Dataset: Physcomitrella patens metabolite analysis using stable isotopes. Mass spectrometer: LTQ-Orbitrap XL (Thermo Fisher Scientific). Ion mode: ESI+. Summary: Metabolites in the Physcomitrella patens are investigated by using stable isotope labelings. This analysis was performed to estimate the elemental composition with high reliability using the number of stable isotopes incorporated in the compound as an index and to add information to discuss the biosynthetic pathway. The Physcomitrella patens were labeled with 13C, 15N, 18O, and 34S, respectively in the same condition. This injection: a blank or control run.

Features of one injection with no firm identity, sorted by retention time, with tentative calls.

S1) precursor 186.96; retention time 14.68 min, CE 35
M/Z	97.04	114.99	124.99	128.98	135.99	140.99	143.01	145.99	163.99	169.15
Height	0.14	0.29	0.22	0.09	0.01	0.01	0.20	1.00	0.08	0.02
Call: Likely inorganic or metal-containing ion. A better scan would help confirm this. (p = 0.78)

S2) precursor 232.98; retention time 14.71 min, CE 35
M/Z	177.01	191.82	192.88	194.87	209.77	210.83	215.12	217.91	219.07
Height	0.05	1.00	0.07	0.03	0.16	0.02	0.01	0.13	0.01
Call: Likely inorganic or metal-containing ion. A better scan would help confirm this. (p = 0.78)

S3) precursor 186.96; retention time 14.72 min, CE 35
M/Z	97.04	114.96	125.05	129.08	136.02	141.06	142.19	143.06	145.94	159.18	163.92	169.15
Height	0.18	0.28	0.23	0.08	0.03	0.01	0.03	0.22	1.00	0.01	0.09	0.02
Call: Likely inorganic or metal-containing ion. (p = 0.80)

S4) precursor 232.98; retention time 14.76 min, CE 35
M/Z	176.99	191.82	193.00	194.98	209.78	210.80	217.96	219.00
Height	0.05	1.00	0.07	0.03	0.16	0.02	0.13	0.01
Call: Likely inorganic or metal-containing ion. A better scan would help confirm this. (p = 0.78)

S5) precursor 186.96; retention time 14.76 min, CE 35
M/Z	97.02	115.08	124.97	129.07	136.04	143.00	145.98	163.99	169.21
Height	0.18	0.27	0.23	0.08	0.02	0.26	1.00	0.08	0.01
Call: Likely inorganic or metal-containing ion. A better scan would help confirm this. (p = 0.78)

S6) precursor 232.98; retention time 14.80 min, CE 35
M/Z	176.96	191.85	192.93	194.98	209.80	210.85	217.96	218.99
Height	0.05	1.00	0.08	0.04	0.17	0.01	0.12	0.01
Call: Likely inorganic or metal-containing ion. A better scan would help confirm this. (p = 0.78)

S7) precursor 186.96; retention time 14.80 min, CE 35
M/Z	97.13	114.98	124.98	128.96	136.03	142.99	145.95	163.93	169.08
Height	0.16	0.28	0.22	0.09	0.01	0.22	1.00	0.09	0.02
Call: Likely inorganic or metal-containing ion. (p = 0.65)

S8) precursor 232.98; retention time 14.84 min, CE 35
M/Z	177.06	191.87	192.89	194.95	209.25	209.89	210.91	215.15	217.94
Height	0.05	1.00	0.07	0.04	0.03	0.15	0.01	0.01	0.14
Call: Likely inorganic or metal-containing ion. A better scan would help confirm this. (p = 0.78)
